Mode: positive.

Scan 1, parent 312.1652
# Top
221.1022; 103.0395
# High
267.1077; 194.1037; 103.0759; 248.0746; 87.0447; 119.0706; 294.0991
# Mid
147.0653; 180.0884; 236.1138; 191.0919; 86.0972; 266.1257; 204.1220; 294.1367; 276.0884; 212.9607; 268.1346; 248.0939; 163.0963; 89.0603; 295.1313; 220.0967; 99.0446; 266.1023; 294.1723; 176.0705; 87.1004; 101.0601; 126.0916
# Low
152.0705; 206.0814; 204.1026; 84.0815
Neutral losses: C2H7N to 267.1077, C3H9NO2 to 221.1022. Ion C12H26NO8+, likely [M+NH4]+ of C12H22O8; structure open. Estimated probability 0.74. RT = 154 s.
Candidates for C12H22O8 [M+NH4]+, with the chance of each: CCOC(=O)COCCOCCOCCOCC(=O)O 17%; none of these 83%

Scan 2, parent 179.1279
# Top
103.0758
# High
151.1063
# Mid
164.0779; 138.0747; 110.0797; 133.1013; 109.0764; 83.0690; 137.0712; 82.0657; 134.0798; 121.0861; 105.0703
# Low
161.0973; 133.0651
Ion C8H19O4+, likely [M+H]+ of C8H18O4; structure open. Estimated probability 0.83. RT = 156 s

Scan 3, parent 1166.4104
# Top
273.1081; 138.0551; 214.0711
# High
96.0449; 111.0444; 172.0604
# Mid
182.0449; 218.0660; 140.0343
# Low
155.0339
Fragments with one fitting formula: 172.0604 C7H10NO4+, 140.0343 C6H6NO3+, 138.0551 C7H8NO2+, 111.0444 C6H7O2+, 96.0449 C5H6NO+. RT = 161 s

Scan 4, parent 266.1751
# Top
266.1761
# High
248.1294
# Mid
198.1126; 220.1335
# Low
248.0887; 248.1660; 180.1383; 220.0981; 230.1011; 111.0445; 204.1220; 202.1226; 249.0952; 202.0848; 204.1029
Neutral losses: C2H6O to 220.1335, C5H8 to 198.1126. Best ion formula, uncertain: C15H24NO3+. A better scan would help confirm this. RT = 164 s

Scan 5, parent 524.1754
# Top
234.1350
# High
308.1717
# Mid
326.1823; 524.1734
Not annotated. RT = 166 s

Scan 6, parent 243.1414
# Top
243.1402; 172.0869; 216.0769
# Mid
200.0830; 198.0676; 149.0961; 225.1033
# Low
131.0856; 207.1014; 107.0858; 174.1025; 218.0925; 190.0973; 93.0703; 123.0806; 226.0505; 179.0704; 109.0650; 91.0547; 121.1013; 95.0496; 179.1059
Fragments with one fitting formula: 107.0858 C8H11+, 93.0703 C7H9+. RT = 168 s

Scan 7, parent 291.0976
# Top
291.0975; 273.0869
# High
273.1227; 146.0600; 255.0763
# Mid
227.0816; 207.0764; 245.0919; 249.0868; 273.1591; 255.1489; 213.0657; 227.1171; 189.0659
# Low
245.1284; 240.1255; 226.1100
Neutral losses: H2O to 273.0869, 2 H2O to 255.0763, CH2O2 to 245.0919, CH2O2 + H2O to 227.0816. Ion C14H15N2O5+, likely [M+H]+ of C14H14N2O5; structure open. Estimated probability 0.86. RT = 168 s

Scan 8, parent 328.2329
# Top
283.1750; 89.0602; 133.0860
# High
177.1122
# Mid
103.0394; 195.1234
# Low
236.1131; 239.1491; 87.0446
Neutral losses: C2H7N to 283.1750. Fragment formulas: 283.1750 C12H27O7+, 177.1122 C8H17O4+, 89.0602 C4H9O2+. [M+NH4]+ of C14H30O7; best candidate, uncertain: CCOCCOCCOCCOCCOCCOCCO. Likely class: Organooxygen compounds. Estimated probability 0.61. RT = 170 s.
Candidates for C14H30O7 [M+NH4]+, with the chance of each: CCOCCOCCOCCOCCOCCOCCO 61%; none of these 39%

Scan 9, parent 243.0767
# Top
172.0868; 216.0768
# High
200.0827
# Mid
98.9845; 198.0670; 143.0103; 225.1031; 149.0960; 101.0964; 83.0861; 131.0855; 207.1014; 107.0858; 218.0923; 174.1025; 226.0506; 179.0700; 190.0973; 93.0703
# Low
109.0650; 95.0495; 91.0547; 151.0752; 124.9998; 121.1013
Fragments with one fitting formula: 131.0855 C10H11+, 107.0858 C8H11+, 101.0964 C6H13O+, 93.0703 C7H9+, 83.0861 C6H11+. RT = 171 s

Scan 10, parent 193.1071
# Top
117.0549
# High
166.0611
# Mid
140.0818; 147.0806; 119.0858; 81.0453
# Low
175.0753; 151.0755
Ion C8H17O5+, likely [M+H]+ of C8H16O5; structure open. Estimated probability 0.81. RT = 173 s

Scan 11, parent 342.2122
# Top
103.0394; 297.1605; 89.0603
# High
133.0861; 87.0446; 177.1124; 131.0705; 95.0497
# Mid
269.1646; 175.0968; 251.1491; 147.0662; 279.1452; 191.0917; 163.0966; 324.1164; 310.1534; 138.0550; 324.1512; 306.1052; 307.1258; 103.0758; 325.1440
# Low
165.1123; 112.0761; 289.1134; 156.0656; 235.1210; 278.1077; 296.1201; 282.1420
Neutral losses: C3H9NO2 to 251.1491. Tentatively CCOC(=O)COCCOCCOCCOCCOCCO or a related isomer (C14H28O8, [M+NH4]+). Estimated probability 0.51. RT = 174 s.
Candidates for C14H28O8 [M+NH4]+, with the chance of each: CCOC(=O)COCCOCCOCCOCCOCCO 42%; none of these 58%

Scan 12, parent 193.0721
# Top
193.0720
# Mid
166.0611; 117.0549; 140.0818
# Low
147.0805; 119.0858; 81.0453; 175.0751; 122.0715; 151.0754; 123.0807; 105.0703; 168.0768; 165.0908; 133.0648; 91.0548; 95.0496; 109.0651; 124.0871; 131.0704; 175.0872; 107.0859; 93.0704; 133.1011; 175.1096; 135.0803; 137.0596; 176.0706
Neutral losses: HCN to 166.0611. Best ion formula, uncertain: C8H9N4O2+. This spectrum alone may not be enough to confirm it. RT = 175 s

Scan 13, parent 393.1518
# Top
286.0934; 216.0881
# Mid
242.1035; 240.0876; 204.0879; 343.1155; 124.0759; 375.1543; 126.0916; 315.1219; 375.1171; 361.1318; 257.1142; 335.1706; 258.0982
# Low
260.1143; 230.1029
Best ion formula, uncertain: C16H21N6O6+. Estimated probability 0.61. RT = 182 s.
Candidates for C16H20N6O6 [M+H]+, with the chance of each: COC(=O)NC(C(=O)OC)C(O)Cc1c(C)nc2n(C)c3nc[nH]c3c(=O)n12 25%; COC(Cc1c(C)nc2n(C)c3nc[nH]c3c(=O)n12)C(NC(=O)CO)C(=O)O (in silico) 3%; none of these 72%

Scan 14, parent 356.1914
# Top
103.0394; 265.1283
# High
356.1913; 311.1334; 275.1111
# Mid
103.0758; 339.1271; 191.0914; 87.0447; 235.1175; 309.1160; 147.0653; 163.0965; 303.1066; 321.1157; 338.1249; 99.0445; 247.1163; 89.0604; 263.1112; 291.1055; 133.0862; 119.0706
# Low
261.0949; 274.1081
Neutral losses: C2H7N to 311.1334, C3H9NO2 to 265.1283. Best ion formula, uncertain: C14H30NO9+. Estimated probability 0.53. RT = 184 s

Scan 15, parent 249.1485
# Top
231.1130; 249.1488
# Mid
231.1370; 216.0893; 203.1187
Neutral losses: H2O to 231.1370. Ion C15H21O3+, likely [M+H]+ of C15H20O3; structure open. RT = 187 s

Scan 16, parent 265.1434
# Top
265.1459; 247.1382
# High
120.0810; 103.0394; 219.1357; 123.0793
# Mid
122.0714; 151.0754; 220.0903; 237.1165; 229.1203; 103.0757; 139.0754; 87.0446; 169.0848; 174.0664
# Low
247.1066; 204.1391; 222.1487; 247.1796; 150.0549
Fragments with one fitting formula: 151.0754 C9H11O2+, 122.0714 C6H8N3+, 120.0810 C8H10N+, 103.0757 C5H11O2+, 103.0394 C4H7O3+. RT = 187 s

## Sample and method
Study organism: Bacillariophyta
Instrument: Q Exactive
Preparation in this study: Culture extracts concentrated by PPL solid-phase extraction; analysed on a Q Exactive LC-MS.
Sample metadata: extract: PPL solid-phase extraction
Study: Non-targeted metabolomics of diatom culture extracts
